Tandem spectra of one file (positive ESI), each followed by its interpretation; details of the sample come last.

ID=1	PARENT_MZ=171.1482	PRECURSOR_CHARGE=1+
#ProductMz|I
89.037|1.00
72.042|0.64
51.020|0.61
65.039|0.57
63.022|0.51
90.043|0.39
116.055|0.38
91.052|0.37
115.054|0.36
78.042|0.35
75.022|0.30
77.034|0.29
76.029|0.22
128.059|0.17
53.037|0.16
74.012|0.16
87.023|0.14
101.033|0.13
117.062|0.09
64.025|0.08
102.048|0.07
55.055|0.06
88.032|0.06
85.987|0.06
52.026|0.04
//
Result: Ion formula probably C9H19N2O+. This scan alone may not settle the call. Much of the strong signal is not assigned to this ion. Eluted at 99 s.

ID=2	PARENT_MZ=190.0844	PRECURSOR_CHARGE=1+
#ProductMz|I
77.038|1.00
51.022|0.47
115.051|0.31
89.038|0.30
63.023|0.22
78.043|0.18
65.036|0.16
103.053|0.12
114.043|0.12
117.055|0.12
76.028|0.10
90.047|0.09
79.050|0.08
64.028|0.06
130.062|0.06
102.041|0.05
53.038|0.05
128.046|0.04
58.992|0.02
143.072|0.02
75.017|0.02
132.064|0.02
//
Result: Ion formula probably C11H12NO2+. Another ion of the same compound would help confirm this. (p = 0.78). Eluted at 100 s.
Annotated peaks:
- 103.053 = C8H7+
- 89.038 = C7H5+
- 77.038 = C6H5+
- 63.023 = C5H3+
- 53.038 = C4H5+
- 51.022 = C4H3+

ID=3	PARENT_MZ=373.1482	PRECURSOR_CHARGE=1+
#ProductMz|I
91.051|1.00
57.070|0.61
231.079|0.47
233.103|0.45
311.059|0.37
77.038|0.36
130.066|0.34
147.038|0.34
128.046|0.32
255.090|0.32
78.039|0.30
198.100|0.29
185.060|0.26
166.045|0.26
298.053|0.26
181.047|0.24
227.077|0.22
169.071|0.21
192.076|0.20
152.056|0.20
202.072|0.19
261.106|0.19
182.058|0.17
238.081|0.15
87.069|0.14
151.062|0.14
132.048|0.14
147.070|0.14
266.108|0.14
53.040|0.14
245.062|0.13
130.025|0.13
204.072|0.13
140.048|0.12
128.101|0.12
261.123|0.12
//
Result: Small ions: 57.070 C4H9+, 53.040 C4H5+. Tentative formulas, best first: C18H21N4O5+ 0.16. Eluted at 101 s.

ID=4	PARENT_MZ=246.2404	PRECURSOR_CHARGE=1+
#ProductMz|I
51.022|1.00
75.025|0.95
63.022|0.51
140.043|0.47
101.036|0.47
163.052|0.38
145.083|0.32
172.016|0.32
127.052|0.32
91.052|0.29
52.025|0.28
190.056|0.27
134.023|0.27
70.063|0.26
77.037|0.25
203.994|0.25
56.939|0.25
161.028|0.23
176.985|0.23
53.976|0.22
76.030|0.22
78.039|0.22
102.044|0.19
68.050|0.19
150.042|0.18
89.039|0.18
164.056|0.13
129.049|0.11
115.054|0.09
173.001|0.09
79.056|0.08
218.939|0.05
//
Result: Ion formula probably C14H32NO2+. This scan alone may not settle the call. Much of the strong signal is not assigned to this ion. Eluted at 103 s.

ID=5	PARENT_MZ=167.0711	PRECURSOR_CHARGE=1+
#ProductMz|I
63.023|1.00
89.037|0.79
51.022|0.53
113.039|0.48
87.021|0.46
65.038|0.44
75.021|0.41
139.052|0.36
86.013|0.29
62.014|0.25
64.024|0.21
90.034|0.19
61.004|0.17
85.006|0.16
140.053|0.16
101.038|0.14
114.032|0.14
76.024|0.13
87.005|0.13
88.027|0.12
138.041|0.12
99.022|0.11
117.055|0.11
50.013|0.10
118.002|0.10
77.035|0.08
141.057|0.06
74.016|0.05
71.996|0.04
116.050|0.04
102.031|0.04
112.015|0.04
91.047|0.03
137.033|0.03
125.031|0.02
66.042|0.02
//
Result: Mass differences fit 3 H2O to 113.039. Small ions: 90.034 C6H4N+, 63.023 C5H3+. Tentative formulas, best first: C9H11O3+ 0.43. Eluted at 106 s.

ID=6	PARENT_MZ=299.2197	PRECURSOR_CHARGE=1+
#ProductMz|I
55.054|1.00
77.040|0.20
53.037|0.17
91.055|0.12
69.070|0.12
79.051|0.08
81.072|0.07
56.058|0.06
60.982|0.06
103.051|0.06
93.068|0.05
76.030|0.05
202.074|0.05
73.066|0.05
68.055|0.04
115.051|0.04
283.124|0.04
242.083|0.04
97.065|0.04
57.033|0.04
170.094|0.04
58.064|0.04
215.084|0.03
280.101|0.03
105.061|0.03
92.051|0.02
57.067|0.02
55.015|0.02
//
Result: Likely formula C17H30O4 ([M+H]+, ion C17H31O4+). (p = 0.80). Eluted at 107 s.
Annotated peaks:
- 93.068 = C7H9+
- 91.055 = C7H7+
- 73.066 = C4H9O+
- 69.070 = C5H9+
- 55.054 = C4H7+
- 53.037 = C4H5+

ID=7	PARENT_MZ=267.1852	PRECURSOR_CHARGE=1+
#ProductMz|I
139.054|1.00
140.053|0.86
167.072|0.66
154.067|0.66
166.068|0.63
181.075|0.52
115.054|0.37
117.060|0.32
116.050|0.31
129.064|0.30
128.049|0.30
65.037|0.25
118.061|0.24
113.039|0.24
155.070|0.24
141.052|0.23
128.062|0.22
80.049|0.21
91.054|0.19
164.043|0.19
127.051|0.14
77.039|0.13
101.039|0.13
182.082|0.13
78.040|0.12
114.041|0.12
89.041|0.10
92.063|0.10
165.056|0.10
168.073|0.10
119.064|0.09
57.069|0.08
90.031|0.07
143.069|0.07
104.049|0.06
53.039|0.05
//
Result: Reads as calcium adduct ion (CaC14H29NO+). (p = 0.55). Eluted at 108 s.

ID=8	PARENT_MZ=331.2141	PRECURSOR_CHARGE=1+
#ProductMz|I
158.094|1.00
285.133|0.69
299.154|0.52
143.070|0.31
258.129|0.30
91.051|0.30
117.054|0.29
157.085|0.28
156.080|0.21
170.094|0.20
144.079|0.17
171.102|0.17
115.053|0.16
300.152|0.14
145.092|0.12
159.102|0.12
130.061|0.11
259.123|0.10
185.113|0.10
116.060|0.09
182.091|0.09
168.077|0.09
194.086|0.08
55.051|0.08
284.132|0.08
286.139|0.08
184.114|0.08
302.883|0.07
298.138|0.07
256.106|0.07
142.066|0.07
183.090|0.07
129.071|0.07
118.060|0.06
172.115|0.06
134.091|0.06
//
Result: Ion formula probably C23H27N2+. This scan alone may not settle the call. Much of the strong signal is not assigned to this ion. Eluted at 109 s.

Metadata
Organism or sample type: Antarctic bacteria
Acquired on: Agilent QTOF
This injection: medium: ISP2
Title: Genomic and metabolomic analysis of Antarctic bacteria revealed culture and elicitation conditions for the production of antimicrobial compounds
Tags: Metabolome, Antarctic, Bacteria
